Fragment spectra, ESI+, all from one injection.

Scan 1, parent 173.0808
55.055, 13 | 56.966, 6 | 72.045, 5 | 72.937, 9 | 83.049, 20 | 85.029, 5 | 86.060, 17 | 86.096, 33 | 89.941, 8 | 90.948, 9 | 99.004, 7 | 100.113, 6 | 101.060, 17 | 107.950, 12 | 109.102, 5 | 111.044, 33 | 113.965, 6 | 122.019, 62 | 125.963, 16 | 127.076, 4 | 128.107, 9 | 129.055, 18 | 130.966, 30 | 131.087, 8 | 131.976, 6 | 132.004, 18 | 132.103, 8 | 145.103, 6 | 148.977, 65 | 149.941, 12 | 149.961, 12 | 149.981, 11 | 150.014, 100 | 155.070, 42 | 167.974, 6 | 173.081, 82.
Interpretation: Precursor loses H2O to 155.070. By mass alone: 55.055 C4H7+. Eluted at 135 s.

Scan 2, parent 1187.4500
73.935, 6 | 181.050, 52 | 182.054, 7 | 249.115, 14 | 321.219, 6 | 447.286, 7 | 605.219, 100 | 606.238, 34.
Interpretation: Composition C56H76NaO26+; not identified further. Another ion of the same compound would help confirm this. Some main peaks are unassigned, so the spectrum may be mixed. Eluted at 136 s.

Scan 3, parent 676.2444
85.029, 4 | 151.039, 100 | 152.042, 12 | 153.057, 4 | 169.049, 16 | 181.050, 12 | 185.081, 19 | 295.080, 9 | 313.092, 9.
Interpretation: Ion C29H42NO17+, likely [M+NH4]+ of C29H38O17; structure open. Likely class: Tannins. Eluted at 139 s.
Peak formulas, by exact mass: m/z 313.092 C14H17O8+ | m/z 295.080 C14H15O7+ | m/z 185.081 C9H13O4+ | m/z 181.050 C9H9O4+ | m/z 169.049 C8H9O4+ | m/z 151.039 C8H7O3+ | m/z 85.029 C4H5O2+

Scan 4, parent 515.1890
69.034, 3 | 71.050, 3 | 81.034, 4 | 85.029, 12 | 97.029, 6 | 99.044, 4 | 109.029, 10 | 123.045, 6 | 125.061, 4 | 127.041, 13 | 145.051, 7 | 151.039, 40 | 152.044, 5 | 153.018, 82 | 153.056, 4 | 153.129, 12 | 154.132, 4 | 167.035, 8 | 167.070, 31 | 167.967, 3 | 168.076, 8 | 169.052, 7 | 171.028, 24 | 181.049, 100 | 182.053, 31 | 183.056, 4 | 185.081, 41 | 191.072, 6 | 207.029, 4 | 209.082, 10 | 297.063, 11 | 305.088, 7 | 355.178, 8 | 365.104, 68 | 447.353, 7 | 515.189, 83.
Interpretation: Ion C25H32NaO10+, likely [M+Na]+ of C25H32O10; structure open. Another ion of the same compound would help confirm this. Eluted at 137 s.
Peak formulas, by exact mass: m/z 515.189 C25H32NaO10+ precursor | m/z 355.178 C18H27O7+ | m/z 305.088 C12H17O9+ | m/z 297.063 C13H13O8+ | m/z 209.082 C11H13O4+ | m/z 191.072 C11H11O3+ | m/z 185.081 C9H13O4+ | m/z 181.049 C9H9O4+ | m/z 171.028 C7H7O5+ | m/z 167.070 C9H11O3+ | m/z 167.035 C8H7O4+ | m/z 153.129 C10H17O+ | m/z 153.056 C8H9O3+ | m/z 153.018 C7H5O4+ | m/z 151.039 C8H7O3+ | m/z 145.051 C6H9O4+ | m/z 127.041 C6H7O3+ | m/z 123.045 C7H7O2+ | m/z 109.029 C6H5O2+ | m/z 99.044 C5H7O2+ | m/z 97.029 C5H5O2+ | m/z 85.029 C4H5O2+ | m/z 81.034 C5H5O+

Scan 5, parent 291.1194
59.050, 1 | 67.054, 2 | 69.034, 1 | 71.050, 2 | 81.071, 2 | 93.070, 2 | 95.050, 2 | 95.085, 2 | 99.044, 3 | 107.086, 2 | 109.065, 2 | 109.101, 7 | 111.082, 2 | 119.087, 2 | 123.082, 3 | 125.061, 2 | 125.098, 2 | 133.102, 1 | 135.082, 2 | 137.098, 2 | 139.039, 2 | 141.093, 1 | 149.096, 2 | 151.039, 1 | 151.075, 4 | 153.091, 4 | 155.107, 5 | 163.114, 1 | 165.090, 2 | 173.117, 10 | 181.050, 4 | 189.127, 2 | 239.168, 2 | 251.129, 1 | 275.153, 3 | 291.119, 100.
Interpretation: Ranked ion formulas (unconfirmed): C16H19O5+, score 0.21. By mass alone: 141.093 C8H13O2+, 125.061 C7H9O2+, 111.082 C7H11O+, 107.086 C8H11+, 81.071 C6H9+, 67.054 C5H7+, 59.050 C3H7O+. Eluted at 140 s.

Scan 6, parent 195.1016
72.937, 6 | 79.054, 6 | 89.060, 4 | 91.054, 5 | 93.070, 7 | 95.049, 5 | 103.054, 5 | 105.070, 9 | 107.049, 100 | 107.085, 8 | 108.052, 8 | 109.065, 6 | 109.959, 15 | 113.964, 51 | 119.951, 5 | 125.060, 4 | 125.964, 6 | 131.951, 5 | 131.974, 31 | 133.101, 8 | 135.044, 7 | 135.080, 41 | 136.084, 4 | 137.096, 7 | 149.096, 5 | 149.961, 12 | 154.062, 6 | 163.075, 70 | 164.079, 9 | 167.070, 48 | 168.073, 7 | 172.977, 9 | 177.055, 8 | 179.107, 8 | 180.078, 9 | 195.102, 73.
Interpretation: Ion C11H15O3+, likely [M+H]+ of C11H14O3; structure open. Eluted at 135 s.
Peak formulas, by exact mass: m/z 195.102 C11H15O3+ precursor | m/z 167.070 C9H11O3+ (loss of C2H4) | m/z 163.075 C10H11O2+ (loss of CH4O) | m/z 149.096 C10H13O+ (loss of CH2O2) | m/z 137.096 C9H13O+ (loss of C2H2O2) | m/z 135.080 C9H11O+ (loss of C2H4O2) | m/z 135.044 C8H7O2+ (loss of C3H8O) | m/z 133.101 C10H13+ (loss of CH2O3) | m/z 125.060 C7H9O2+ (loss of C4H6O) | m/z 109.065 C7H9O+ (loss of C4H6O2) | m/z 107.085 C8H11+ (loss of C3H4O3) | m/z 107.049 C7H7O+ (loss of C4H8O2) | m/z 105.070 C8H9+ (loss of C3H6O3) | m/z 103.054 C8H7+ (loss of C3H8O3) | m/z 95.049 C6H7O+ | m/z 93.070 C7H9+ | m/z 91.054 C7H7+ | m/z 79.054 C6H7+

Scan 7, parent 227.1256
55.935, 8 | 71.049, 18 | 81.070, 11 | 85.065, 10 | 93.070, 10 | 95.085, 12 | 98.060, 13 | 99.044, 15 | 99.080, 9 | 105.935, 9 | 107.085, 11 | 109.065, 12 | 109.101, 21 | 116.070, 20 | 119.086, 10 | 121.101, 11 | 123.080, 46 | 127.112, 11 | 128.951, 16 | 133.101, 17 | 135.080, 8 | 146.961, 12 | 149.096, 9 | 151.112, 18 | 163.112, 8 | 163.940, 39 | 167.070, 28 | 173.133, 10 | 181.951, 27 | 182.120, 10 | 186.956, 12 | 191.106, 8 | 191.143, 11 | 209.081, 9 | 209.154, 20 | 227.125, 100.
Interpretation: Ion C12H19O4+, likely [M+H]+ of C12H18O4; structure open. Eluted at 134 s.
Peak formulas, by exact mass: m/z 227.125 C12H19O4+ precursor | m/z 191.106 C12H15O2+ (loss of 2 H2O) | m/z 167.070 C9H11O3+ (loss of C3H8O) | m/z 163.112 C11H15O+ (loss of CH2O2 + H2O) | m/z 151.112 C10H15O+ (loss of C2H4O3) | m/z 149.096 C10H13O+ (loss of C2H6O3) | m/z 135.080 C9H11O+ (loss of C3H8O3) | m/z 133.101 C10H13+ (loss of C2H6O4) | m/z 127.112 C8H15O+ | m/z 121.101 C9H13+ | m/z 119.086 C9H11+ | m/z 109.101 C8H13+ | m/z 109.065 C7H9O+ | m/z 107.085 C8H11+ | m/z 99.080 C6H11O+ | m/z 99.044 C5H7O2+ | m/z 95.085 C7H11+ | m/z 93.070 C7H9+ | m/z 85.065 C5H9O+ | m/z 81.070 C6H9+ | m/z 71.049 C4H7O+

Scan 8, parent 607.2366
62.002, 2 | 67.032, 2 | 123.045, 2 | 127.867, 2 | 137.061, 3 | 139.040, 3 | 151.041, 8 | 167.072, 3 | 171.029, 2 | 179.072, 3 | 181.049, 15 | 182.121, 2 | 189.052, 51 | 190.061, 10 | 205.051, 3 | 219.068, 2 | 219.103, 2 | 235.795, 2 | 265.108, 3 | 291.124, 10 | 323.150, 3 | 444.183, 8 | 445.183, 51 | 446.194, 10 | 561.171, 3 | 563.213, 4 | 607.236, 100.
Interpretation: Tentatively COc1cc(CC(CO)C(CO)Cc2cc(OC)c(OC3OC(CO)C(O)C(O)C3O)c(OC)c2)cc(OC)c1O or a related isomer (C28H40O13, [M+Na]+). Likely class: Lignan glycosides. Eluted at 137 s.
Chance of each structure for C28H40O13 [M+Na]+: COc1cc(CC(CO)C(CO)Cc2cc(OC)c(OC3OC(CO)C(O)C(O)C3O)c(OC)c2)cc(OC)c1O, p=0.24 | COc1cc(CC(CO)C(COC2OC(CO)C(O)C(O)C2O)Cc2cc(OC)c(O)c(OC)c2)cc(OC)c1O, p=0.08 | COCC(Cc1cc(OC)c(O)c(OC)c1)C(COC1OC(CO)C(O)C(O)C1O)Cc1cc(O)c(O)c(OC)c1, p=0.07 | other, p=0.61
Peak formulas, by exact mass: m/z 607.236 C28H40NaO13+ precursor | m/z 445.183 C22H30NaO8+ | m/z 323.150 C17H23O6+ | m/z 291.124 C16H19O5+ | m/z 265.108 C14H17O5+ | m/z 219.103 C13H15O3+ | m/z 205.051 C11H9O4+ | m/z 189.052 C9H10NaO3+ | m/z 181.049 C9H9O4+ | m/z 179.072 C10H11O3+ | m/z 171.029 C7H7O5+ | m/z 167.072 C9H11O3+ | m/z 139.040 C7H7O3+ | m/z 137.061 C8H9O2+ | m/z 123.045 C7H7O2+

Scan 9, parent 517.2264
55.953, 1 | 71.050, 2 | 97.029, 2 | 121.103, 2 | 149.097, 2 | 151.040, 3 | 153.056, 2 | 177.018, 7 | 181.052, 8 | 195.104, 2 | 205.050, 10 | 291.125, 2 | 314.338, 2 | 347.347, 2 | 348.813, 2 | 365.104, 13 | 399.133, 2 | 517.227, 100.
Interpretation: Ion C22H38NaO12+, likely [M+Na]+ of C22H38O12; structure open. Another ion of the same compound would help confirm this. Eluted at 139 s.
Peak formulas, by exact mass: m/z 517.227 C22H38NaO12+ precursor | m/z 205.050 C11H9O4+ | m/z 177.018 C9H5O4+ | m/z 153.056 C8H9O3+ | m/z 151.040 C8H7O3+ | m/z 149.097 C10H13O+ | m/z 121.103 C9H13+ | m/z 97.029 C5H5O2+ | m/z 71.050 C4H7O+

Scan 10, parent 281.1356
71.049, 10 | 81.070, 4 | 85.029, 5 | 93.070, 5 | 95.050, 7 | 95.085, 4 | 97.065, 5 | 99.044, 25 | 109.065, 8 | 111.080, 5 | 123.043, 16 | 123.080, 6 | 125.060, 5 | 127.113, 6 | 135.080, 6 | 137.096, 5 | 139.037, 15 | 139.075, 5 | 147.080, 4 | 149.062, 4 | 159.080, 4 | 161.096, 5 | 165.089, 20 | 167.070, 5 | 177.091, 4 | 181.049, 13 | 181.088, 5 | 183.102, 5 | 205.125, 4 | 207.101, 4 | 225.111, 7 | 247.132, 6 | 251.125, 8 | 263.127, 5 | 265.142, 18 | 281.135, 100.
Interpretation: Ion C13H22NaO5+, likely [M+Na]+ of C13H22O5; structure open. A better scan would help confirm this. Eluted at 138 s.
Peak formulas, by exact mass: m/z 281.135 C13H22NaO5+ precursor | m/z 263.127 C13H20NaO4+ (loss of H2O) | m/z 251.125 C12H20NaO4+ (loss of CH2O) | m/z 183.102 C10H15O3+ (loss of C3H7NaO2) | m/z 177.091 C11H13O2+ | m/z 167.070 C9H11O3+ | m/z 161.096 C11H13O+ | m/z 159.080 C11H11O+ | m/z 147.080 C10H11O+ | m/z 139.075 C8H11O2+ | m/z 139.037 C5H8NaO3+ | m/z 137.096 C9H13O+ | m/z 135.080 C9H11O+ | m/z 127.113 C8H15O+ | m/z 125.060 C7H9O2+ | m/z 123.043 C7H7O2+ | m/z 111.080 C7H11O+ | m/z 109.065 C7H9O+ | m/z 99.044 C5H7O2+ | m/z 97.065 C6H9O+ | m/z 95.085 C7H11+ | m/z 95.050 C6H7O+ | m/z 93.070 C7H9+ | m/z 85.029 C4H5O2+ | m/z 81.070 C6H9+ | m/z 71.049 C4H7O+

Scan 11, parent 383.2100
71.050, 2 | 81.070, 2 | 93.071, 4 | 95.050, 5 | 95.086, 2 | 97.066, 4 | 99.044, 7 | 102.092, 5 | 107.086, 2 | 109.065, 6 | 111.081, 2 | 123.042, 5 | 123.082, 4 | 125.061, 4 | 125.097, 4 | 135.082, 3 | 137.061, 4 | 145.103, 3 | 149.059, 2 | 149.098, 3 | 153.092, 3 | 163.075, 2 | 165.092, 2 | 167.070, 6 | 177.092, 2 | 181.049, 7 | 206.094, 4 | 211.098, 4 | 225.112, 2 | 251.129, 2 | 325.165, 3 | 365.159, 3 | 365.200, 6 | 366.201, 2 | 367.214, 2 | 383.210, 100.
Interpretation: Precursor loses H2O to 365.200. By mass alone: 107.086 C8H11+, 95.086 C7H11+, 93.071 C7H9+, 81.070 C6H9+. Eluted at 136 s.

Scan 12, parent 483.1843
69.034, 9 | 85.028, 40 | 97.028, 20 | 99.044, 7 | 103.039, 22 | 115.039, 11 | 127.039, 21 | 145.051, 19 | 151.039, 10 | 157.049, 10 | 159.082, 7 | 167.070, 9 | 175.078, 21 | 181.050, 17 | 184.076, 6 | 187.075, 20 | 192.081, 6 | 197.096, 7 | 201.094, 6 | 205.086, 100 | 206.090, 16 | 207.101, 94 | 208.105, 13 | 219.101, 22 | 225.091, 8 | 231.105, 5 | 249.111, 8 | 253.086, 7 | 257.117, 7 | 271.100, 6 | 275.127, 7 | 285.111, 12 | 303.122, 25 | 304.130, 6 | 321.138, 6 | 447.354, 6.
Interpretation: Precursor loses C6H12O6 to 303.122. By mass alone: 103.039 C4H7O3+. Eluted at 135 s.

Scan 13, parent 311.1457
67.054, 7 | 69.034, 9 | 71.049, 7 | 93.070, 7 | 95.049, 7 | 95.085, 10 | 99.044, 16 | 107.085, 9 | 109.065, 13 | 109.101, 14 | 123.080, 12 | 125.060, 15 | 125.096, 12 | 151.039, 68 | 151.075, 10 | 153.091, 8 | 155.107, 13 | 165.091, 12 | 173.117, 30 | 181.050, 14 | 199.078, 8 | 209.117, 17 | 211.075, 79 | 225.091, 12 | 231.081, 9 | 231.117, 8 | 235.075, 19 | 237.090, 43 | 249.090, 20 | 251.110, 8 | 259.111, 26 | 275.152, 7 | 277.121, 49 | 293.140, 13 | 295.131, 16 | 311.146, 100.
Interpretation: Best ion formula, uncertain: C14H24NaO6+. A better scan would help confirm this. Eluted at 138 s.

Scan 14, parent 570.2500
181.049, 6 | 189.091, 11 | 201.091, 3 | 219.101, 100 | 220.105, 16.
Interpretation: Tentatively 5'-Methoxyisolariciresinol 3alpha-O-beta-glucopyranoside, COc1cc2c(cc1O)C(c1cc(OC)c(O)c(OC)c1)C(COC1OC(CO)C(O)C(O)C1O)C(CO)C2 or a related isomer (C27H36O12, [M+NH4]+). Likely class: Lignan glycosides. Eluted at 136 s.
Chance of each structure for C27H36O12 [M+NH4]+: 5'-Methoxyisolariciresinol 3alpha-O-beta-glucopyranoside, COc1cc2c(cc1O)C(c1cc(OC)c(O)c(OC)c1)C(COC1OC(CO)C(O)C(O)C1O)C(CO)C2, p=0.10 | other, p=0.90
Peak formulas, by exact mass: m/z 219.101 C13H15O3+ | m/z 189.091 C12H13O2+ | m/z 181.049 C9H9O4+

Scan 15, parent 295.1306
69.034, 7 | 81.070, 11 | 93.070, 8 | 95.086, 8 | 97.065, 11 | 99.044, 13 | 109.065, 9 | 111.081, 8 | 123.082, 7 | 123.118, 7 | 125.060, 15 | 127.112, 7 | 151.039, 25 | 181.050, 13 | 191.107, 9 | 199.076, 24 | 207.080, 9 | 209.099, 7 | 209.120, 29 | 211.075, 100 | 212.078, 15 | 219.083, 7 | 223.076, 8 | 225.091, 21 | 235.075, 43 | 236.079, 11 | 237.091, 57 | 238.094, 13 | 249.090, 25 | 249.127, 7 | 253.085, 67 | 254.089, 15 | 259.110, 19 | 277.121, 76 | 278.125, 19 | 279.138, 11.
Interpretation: Ion C19H19O3+, likely [M+H]+ of C19H18O3; structure open. Eluted at 136 s.
Chance of each structure for C19H18O3 [M+H]+: O=C1C=CCCc2ccc(O)c(c2)-c2cc(ccc2O)CC1, p=0.09 | O=C1C=CCCCc2ccc(O)c(c2)-c2cc(ccc2O)C1, p=0.07 | O=C1C=CCc2ccc(O)c(c2)-c2cc(ccc2O)CCC1, p=0.04 | other, p=0.80
Peak formulas, by exact mass: m/z 277.121 C19H17O2+ (loss of H2O) | m/z 259.110 C19H15O+ (loss of 2 H2O) | m/z 253.085 C16H13O3+ (loss of C3H6) | m/z 249.127 C18H17O+ (loss of CH2O2) | m/z 249.090 C17H13O2+ (loss of C2H6O) | m/z 237.091 C16H13O2+ (loss of C3H6O) | m/z 235.075 C16H11O2+ (loss of C3H8O) | m/z 225.091 C15H13O2+ (loss of C4H6O) | m/z 223.076 C15H11O2+ (loss of C4H8O) | m/z 211.075 C14H11O2+ (loss of C5H8O) | m/z 207.080 C15H11O+ (loss of C4H8O2) | m/z 199.076 C13H11O2+ (loss of C6H8O) | m/z 191.107 C12H15O2+ | m/z 151.039 C8H7O3+ | m/z 125.060 C7H9O2+ | m/z 111.081 C7H11O+ | m/z 109.065 C7H9O+ | m/z 99.044 C5H7O2+ | m/z 97.065 C6H9O+ | m/z 95.086 C7H11+ | m/z 93.070 C7H9+ | m/z 81.070 C6H9+ | m/z 69.034 C4H5O+

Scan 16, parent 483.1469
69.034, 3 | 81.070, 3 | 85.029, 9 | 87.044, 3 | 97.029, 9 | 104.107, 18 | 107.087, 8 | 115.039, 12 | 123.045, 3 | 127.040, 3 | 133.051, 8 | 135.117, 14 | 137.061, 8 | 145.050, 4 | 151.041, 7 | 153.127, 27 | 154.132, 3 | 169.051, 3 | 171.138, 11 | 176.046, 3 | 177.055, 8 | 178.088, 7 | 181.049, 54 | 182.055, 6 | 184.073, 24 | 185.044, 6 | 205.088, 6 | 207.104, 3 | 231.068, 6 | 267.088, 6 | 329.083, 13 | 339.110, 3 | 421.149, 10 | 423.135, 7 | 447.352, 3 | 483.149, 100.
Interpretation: By mass alone: 107.087 C8H11+, 104.107 C5H14NO+, 87.044 C4H7O2+, 85.029 C4H5O2+, 81.070 C6H9+. Eluted at 139 s.

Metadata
Sample origin: Homo sapiens
Mass spectrometer: Q Exactive
Preparation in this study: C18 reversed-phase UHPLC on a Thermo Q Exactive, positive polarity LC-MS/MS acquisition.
Method: C18 RP-UHPLC, positive mode, Q Exactive
Material: feces
Dataset: ONR HumanStudy
Keywords: Sleep
Repository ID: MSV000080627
